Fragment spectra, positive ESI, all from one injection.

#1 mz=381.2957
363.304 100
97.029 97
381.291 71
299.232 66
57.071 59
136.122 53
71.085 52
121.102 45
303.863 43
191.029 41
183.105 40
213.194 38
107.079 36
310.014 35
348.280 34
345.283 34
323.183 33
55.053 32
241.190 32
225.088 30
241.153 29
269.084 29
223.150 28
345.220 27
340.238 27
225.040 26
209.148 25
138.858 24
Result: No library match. No confident formula. Fragments with one fitting formula: 121.102 C9H13+, 71.085 C5H11+, 57.071 C4H9+, 55.053 C4H7+.

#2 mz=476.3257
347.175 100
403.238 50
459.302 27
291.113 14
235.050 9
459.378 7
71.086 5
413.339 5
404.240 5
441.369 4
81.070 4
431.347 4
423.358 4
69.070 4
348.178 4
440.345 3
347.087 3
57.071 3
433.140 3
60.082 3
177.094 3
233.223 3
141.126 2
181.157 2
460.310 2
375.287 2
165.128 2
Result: Peaks explained: 459.302 C28H44O3P+, 403.238 C24H36O3P+, 347.175 C20H28O3P+, 291.113 C16H20O3P+. Tentatively bis(2,4-ditert-butylphenyl) hydrogen phosphite, CC(C)(C)c1ccc(OP(O)Oc2ccc(C(C)(C)C)cc2C(C)(C)C)c(C(C)(C)C)c1 (C28H43O3P, [M+NH4]+). (p = 0.54).
Candidates for C28H43O3P [M+NH4]+, with the chance of each: bis(2,4-ditert-butylphenyl) hydrogen phosphite, CC(C)(C)c1ccc(OP(O)Oc2ccc(C(C)(C)C)cc2C(C)(C)C)c(C(C)(C)C)c1 0.54; none of these 0.46

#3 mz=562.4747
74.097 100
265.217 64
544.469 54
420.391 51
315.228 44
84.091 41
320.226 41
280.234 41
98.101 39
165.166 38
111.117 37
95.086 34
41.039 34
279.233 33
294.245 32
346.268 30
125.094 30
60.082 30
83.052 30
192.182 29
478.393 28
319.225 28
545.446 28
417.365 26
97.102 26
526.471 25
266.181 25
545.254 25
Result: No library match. No confident formula. Mass differences fit NH3 to 545.446. Fragments with one fitting formula: 111.117 C8H15+, 95.086 C7H11+, 74.097 C4H12N+, 60.082 C3H10N+, 41.039 C3H5+.

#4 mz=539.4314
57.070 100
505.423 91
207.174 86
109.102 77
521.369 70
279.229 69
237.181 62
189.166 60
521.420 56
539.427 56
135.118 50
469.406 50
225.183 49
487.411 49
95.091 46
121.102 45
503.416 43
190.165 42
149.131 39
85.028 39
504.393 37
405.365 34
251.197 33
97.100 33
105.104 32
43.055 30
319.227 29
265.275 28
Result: Assigned ions: 521.420 C32H57O5+, 225.183 C14H25O2+, 207.174 C14H23O+, 149.131 C11H17+, 121.102 C9H13+, 57.070 C4H9+. Best ion formula, uncertain: C32H59O6+.

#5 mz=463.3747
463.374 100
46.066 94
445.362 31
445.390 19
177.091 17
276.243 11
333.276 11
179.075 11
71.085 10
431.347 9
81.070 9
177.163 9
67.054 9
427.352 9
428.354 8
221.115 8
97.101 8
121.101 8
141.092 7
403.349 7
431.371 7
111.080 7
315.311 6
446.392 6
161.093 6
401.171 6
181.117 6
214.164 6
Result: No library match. Formula candidates: C24H51N2O6+ (69% of fragment height). Mass differences fit H2O to 445.362, CH4O to 431.347. Fragments with one fitting formula: 97.101 C7H13+, 81.070 C6H9+, 71.085 C5H11+, 67.054 C5H7+, 46.066 C2H8N+.

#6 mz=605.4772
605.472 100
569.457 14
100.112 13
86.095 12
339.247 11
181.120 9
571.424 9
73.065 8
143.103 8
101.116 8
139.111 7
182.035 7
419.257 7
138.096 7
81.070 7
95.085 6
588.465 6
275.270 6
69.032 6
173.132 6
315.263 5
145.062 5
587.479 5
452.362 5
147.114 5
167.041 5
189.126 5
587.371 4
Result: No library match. No confident formula. Mass differences fit 2 H2O to 569.457. Fragments with one fitting formula: 100.112 C6H14N+, 95.085 C7H11+, 86.095 C5H12N+, 81.070 C6H9+.

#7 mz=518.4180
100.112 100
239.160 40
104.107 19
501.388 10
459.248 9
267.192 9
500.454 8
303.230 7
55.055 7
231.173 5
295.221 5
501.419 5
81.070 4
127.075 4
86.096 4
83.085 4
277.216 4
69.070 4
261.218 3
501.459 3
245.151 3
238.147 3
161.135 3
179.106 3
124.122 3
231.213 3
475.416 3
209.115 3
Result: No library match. Formula candidates: C27H56N3O6+ (79% of fragment height); C30H57NNaO4+ (80% of fragment height). Under C27H56N3O6+: fragment formulas: 239.160 C9H23N2O5+, 100.112 C6H14N+.

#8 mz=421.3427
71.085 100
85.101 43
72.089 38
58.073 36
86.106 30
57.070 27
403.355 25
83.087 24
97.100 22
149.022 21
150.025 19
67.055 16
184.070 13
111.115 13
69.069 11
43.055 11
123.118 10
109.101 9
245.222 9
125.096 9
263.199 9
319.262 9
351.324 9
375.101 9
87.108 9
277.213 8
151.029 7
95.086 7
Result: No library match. No confident formula. Fragments with one fitting formula: 97.100 C7H13+, 85.101 C6H13+, 71.085 C5H11+, 67.055 C5H7+, 57.070 C4H9+.

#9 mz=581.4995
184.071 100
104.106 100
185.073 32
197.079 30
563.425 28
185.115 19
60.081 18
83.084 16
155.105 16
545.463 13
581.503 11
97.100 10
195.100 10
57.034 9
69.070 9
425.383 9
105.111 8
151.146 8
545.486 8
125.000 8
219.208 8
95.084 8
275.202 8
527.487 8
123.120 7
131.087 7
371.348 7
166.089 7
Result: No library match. No confident formula. Fragments with one fitting formula: 104.106 C5H14NO+, 97.100 C7H13+, 83.084 C6H11+, 60.081 C3H10N+, 57.034 C3H5O+. Possible markers: 104.106 (choline).

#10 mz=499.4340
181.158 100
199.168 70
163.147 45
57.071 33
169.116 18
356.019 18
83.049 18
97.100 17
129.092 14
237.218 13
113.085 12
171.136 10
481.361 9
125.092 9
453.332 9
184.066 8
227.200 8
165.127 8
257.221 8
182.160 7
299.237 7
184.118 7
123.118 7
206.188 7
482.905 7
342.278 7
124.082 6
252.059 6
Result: Best ion formula, uncertain: C30H59O5+. (p = 0.81).

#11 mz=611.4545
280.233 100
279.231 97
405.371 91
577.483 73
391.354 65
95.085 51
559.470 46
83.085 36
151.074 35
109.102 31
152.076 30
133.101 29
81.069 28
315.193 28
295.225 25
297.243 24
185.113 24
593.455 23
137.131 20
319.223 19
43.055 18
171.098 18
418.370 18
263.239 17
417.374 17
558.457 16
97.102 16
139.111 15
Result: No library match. No confident formula. Fragments with one fitting formula: 133.101 C10H13+, 109.102 C8H13+, 95.085 C7H11+, 83.085 C6H11+, 81.069 C6H9+.

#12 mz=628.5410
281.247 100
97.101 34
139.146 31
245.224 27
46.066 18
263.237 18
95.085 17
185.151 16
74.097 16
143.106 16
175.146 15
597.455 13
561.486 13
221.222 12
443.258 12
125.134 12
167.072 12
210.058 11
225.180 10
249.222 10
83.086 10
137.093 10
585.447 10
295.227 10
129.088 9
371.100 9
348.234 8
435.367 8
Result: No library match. No confident formula. Fragments with one fitting formula: 97.101 C7H13+, 95.085 C7H11+, 83.086 C6H11+, 74.097 C4H12N+, 46.066 C2H8N+.

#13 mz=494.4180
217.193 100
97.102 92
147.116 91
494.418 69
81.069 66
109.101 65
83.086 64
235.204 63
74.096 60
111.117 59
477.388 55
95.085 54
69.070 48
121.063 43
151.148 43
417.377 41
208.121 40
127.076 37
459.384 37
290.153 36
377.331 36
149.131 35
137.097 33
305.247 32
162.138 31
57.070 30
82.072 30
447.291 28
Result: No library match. No confident formula. Fragments with one fitting formula: 147.116 C11H15+, 109.101 C8H13+, 97.102 C7H13+, 83.086 C6H11+, 74.096 C4H12N+.

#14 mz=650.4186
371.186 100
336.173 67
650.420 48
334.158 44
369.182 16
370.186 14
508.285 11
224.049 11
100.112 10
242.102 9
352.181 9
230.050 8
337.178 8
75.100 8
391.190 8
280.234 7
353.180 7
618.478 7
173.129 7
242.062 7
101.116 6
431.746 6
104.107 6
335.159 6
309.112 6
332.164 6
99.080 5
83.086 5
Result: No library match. No confident formula. Fragments with one fitting formula: 104.107 C5H14NO+, 100.112 C6H14N+, 83.086 C6H11+.

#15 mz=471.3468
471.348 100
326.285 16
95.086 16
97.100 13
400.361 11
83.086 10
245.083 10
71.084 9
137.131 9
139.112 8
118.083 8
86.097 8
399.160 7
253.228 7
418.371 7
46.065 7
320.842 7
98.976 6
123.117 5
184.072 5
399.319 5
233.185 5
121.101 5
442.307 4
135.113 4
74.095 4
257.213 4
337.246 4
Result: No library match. No confident formula. Fragments with one fitting formula: 139.112 C9H15O+, 97.100 C7H13+, 95.086 C7H11+, 83.086 C6H11+, 71.084 C5H11+.

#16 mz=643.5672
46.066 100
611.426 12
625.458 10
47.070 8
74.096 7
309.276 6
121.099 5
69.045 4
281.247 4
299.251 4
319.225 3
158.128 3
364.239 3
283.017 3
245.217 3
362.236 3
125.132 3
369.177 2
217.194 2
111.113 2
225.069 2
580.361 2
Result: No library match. No confident formula. Fragments with one fitting formula: 74.096 C4H12N+, 46.066 C2H8N+.

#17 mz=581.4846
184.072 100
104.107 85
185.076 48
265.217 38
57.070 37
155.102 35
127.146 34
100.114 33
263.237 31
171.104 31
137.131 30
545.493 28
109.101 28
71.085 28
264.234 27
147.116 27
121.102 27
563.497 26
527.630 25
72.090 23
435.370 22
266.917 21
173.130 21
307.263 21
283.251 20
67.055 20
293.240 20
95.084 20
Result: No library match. No confident formula. Fragments with one fitting formula: 109.101 C8H13+, 104.107 C5H14NO+, 71.085 C5H11+, 67.055 C5H7+, 57.070 C4H9+. Possible markers: 104.107 (choline).

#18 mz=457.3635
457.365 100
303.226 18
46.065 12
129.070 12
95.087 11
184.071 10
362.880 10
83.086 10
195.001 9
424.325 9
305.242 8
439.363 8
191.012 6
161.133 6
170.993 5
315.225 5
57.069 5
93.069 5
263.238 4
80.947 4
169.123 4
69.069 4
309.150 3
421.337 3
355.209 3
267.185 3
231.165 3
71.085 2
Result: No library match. Formula candidates: C25H49N2O5+ (61% of fragment height). Fragments with one fitting formula: 161.133 C12H17+, 129.070 C10H9+, 95.087 C7H11+, 83.086 C6H11+, 46.065 C2H8N+.

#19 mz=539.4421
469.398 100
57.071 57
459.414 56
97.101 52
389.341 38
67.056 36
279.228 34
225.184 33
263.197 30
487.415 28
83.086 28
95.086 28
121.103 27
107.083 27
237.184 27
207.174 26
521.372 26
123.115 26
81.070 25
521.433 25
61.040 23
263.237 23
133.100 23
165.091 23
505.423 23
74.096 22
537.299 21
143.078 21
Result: Fragment formulas: 469.398 C27H53N2O4+, 459.414 C26H55N2O4+, 389.341 C26H45O2+, 279.228 C13H31N2O4+, 97.101 C7H13+, 57.071 C4H9+. Best ion formula, uncertain: C31H59N2O5+. (p = 0.81).

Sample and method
Organism or sample type: Homo sapiens
Mass spectrometer: 6545 Q-TOF LC/MS
Project: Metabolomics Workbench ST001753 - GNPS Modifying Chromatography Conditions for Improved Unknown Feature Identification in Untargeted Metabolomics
Tags: GNPS
Repository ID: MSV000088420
